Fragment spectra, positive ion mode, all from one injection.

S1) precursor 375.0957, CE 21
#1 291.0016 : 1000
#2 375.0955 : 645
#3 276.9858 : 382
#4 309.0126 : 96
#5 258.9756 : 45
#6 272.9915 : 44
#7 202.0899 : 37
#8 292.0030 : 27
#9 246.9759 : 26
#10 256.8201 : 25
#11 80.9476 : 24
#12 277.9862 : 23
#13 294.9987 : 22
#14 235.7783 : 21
Candidate ion formulas, none certain: C12H23O11S+ 0.18. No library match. Observed at 2.0 min.

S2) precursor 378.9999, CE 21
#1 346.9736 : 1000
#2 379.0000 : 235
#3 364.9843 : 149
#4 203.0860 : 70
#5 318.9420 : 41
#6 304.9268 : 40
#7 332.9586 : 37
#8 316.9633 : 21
Likely inorganic or metal-containing ion. Observed at 2.0 min.

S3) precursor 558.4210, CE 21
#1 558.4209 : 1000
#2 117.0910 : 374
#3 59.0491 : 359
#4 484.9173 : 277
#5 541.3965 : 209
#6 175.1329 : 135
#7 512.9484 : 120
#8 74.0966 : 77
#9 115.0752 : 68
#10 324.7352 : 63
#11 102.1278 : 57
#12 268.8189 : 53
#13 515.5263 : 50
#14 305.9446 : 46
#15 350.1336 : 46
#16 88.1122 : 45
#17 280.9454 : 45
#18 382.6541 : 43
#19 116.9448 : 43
Composition C27H60NO10+; not identified further. This scan alone may not settle the call. Observed at 2.0 min.

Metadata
Organism or sample type: Homo sapiens; human cytomegalovirus
Acquired on: Thermo Orbitrap Exploris 240
Preparation in this study: Cells scraped in cold 50% methanol, two chloroform extractions, dried under nitrogen, resuspended in chloroform:methanol:isopropanol 1:1:1. Reversed-phase Kinetex C18 LC, Orbitrap Exploris 240, positive mode.
Material: cultured primary fibroblast cells
Time: 72 hours post infection
Strain: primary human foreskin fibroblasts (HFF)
Treatment: HCMV infection with vehicle (water)
Method: positive mode, reversed phase C18
Data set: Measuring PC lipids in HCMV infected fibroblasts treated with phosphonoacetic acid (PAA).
